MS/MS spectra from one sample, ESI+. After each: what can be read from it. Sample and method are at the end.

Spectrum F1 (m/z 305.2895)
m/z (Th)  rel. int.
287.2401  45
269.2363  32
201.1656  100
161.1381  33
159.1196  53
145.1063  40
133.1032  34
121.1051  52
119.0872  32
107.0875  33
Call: By mass alone: 161.1381 C6H17N4O+. Eluted at 10.6 min.

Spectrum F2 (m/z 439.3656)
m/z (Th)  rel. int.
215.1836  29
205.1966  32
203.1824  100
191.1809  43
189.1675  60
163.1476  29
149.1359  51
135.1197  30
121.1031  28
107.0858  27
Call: By mass alone: 107.0858 C8H11+. Eluted at 11.6 min.

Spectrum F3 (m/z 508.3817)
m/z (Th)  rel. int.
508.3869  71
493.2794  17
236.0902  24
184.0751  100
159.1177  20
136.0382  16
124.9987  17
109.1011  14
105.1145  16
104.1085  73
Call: By mass alone: 109.1011 C8H13+. Eluted at 9.6 min.

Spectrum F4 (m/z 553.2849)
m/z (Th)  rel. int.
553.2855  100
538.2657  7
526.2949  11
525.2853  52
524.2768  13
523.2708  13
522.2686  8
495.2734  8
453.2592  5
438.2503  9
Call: Ranked ion formulas (unconfirmed): C30H41N4O4S+, score 0.09. Mass differences fit CO to 525.2853, CH2O to 523.2708. Eluted at 9.2 min.

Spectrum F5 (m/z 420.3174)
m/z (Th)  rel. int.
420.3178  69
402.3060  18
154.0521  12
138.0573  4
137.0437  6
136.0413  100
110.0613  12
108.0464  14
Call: Ranked ion formulas (unconfirmed): C22H46NO4S+, score 0.09. Mass differences fit H2O to 402.3060. Eluted at 13.1 min.

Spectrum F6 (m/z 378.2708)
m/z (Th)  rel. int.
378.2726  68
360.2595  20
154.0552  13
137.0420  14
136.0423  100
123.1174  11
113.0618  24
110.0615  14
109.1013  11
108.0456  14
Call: Mass differences fit H2O to 360.2595. By mass alone: 123.1174 C9H15+, 109.1013 C8H13+. Eluted at 11.7 min.

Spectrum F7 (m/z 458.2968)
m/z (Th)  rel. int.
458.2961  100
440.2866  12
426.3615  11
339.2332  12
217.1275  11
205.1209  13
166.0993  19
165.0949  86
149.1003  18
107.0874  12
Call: Mass differences fit H2O to 440.2866. Eluted at 10.5 min.

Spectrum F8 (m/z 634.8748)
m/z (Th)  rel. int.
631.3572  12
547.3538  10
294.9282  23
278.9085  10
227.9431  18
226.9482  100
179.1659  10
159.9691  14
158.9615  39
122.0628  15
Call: Reads as inorganic or metal-containing ion. This scan alone may not settle the call. Eluted at 16.3 min.

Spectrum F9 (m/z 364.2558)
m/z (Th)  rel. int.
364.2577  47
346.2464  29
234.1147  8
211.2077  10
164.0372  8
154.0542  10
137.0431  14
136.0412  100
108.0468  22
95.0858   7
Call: Mass differences fit H2O to 346.2464. By mass alone: 95.0858 C7H11+. Eluted at 11.2 min.

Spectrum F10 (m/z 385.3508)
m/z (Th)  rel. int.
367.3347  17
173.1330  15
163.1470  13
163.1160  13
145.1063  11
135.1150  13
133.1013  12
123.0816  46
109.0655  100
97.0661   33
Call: By mass alone: 133.1013 C10H13+, 123.0816 C8H11O+, 109.0655 C7H9O+. Eluted at 14.7 min.

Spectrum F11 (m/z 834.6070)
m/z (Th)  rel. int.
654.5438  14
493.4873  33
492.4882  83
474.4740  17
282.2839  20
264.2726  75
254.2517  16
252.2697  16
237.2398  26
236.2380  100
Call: Mass differences fit C6H12O6 to 654.5438. Eluted at 13.1 min.

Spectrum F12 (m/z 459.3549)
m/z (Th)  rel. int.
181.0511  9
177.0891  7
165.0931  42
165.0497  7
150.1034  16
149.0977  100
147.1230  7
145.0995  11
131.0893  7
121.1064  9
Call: By mass alone: 147.1230 C5H15N4O+. Eluted at 9.8 min.

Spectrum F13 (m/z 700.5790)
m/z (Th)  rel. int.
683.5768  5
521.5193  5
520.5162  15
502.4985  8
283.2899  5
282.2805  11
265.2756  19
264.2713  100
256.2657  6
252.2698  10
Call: Tentatively the lipid HexCer 34:1;O2 (C40H77NO8, [M+H]+). Much of the strong signal is not assigned to this ion. Eluted at 14.3 min.

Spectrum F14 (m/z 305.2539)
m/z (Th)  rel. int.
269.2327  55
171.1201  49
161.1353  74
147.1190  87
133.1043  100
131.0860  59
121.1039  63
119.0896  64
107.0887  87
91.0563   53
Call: Mass differences fit 2 H2O to 269.2327. Eluted at 11.8 min.

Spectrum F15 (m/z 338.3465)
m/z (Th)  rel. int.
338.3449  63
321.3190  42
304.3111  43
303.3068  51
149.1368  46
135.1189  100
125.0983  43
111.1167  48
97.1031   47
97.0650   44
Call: Mass differences fit NH3 to 321.3190, H2O + NH3 to 303.3068. By mass alone: 111.1167 C8H15+. Eluted at 13.5 min.

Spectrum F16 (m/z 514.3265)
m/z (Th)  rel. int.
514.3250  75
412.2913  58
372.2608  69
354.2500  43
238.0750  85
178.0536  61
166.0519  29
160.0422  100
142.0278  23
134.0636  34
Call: No confident match or formula. Eluted at 11.6 min.

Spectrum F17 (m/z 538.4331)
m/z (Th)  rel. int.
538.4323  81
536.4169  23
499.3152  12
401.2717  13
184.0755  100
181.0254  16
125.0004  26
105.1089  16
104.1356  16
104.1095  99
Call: Unassigned. Eluted at 11.6 min.

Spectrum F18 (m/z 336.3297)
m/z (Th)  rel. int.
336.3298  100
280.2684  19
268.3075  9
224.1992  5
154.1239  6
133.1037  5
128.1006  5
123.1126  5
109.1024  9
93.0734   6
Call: Mass differences fit C4H8 to 280.2684. By mass alone: 109.1024 C8H13+. Eluted at 13.2 min.

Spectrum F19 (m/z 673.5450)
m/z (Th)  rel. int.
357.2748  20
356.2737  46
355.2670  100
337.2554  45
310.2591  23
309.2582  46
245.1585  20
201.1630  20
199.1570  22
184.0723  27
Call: Ion formula C42H73O6+; adduct and structure open. This scan alone may not settle the call. Much of the strong signal is not assigned to this ion. Eluted at 13.9 min.

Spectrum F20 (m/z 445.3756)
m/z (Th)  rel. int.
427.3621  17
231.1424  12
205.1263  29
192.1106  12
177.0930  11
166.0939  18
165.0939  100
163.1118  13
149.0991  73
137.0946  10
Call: Mass differences fit H2O to 427.3621. Eluted at 12.2 min.

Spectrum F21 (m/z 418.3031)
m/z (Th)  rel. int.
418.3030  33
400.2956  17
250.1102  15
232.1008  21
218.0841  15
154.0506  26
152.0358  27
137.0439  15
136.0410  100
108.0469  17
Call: No annotation. Eluted at 12.5 min.

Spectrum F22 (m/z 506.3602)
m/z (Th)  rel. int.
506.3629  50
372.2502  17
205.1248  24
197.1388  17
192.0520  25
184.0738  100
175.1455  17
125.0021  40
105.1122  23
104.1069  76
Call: Ion formula probably C26H53NO6P+. Eluted at 9.0 min.

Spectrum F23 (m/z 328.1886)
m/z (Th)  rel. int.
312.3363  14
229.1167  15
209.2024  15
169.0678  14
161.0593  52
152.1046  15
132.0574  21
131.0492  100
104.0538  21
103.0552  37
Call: Ion formula probably C20H26NO3+. This scan alone may not settle the call. Eluted at 9.0 min.
Fragment ions: m/z 103.0552 C8H7+ | m/z 131.0492 C9H7O+ | m/z 161.0593 C10H9O2+

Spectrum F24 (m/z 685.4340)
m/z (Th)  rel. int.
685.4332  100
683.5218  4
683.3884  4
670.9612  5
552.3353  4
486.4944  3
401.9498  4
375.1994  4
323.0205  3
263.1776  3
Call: Ion formula probably C42H63NaO4P+. This ion alone may not settle the call. Eluted at 15.6 min.

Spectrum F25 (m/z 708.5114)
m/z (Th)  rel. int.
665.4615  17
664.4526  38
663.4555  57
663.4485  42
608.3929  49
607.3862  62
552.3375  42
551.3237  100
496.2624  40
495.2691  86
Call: Mass differences fit C2H7N to 663.4555, C2H7N to 663.4485. Eluted at 15.6 min.

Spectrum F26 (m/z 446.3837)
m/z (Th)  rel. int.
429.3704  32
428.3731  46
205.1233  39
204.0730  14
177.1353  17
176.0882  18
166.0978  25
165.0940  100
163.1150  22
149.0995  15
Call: Mass differences fit H2O to 428.3731. Eluted at 13.2 min.

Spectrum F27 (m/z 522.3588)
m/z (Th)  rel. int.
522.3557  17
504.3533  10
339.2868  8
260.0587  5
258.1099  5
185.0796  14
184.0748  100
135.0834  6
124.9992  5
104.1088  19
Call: Ion formula C26H53NO7P+; adduct and structure open. Class: Glycerophospholipids. This scan alone may not settle the call. Eluted at 9.4 min.
Fragment ions: m/z 124.9992 C2H6O4P+ | m/z 184.0748 C12H10NO+ | m/z 339.2868 C21H39O3+ | m/z 522.3557 C26H53NO7P+ precursor

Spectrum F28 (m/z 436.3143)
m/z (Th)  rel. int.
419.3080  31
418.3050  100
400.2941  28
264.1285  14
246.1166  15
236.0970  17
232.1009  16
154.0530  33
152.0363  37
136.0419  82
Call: Mass differences fit H2O to 418.3050, 2 H2O to 400.2941. Eluted at 10.5 min.

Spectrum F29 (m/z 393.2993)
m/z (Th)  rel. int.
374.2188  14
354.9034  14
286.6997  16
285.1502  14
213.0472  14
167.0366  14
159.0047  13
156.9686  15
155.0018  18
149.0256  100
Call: Ion formula probably C22H42NaO4+. This scan alone may not settle the call. Much of the strong signal is not assigned to this ion. Eluted at 13.6 min.

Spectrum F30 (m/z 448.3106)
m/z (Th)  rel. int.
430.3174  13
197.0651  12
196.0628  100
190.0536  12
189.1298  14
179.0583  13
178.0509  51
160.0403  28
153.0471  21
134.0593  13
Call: Not annotated. Eluted at 9.6 min.

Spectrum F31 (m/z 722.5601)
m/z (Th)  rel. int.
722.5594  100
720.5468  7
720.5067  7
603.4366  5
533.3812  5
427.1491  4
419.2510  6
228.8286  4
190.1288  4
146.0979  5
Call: Ion formula C40H77NNaO8+; adduct and structure open. This ion alone may not settle the call. Eluted at 14.2 min.

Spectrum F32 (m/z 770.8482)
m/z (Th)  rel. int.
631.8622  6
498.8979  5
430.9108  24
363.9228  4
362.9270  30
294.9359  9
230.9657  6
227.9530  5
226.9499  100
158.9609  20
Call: Likely salt cluster ion: C11H7O18F6Na10+. Eluted at 16.2 min.

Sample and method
Species: Homo sapiens
MS platform: maXis
Study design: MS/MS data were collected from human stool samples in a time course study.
Material: stool
Method: maXis instrument, MS/MS
Dataset: Human Stool Study from Human Stool
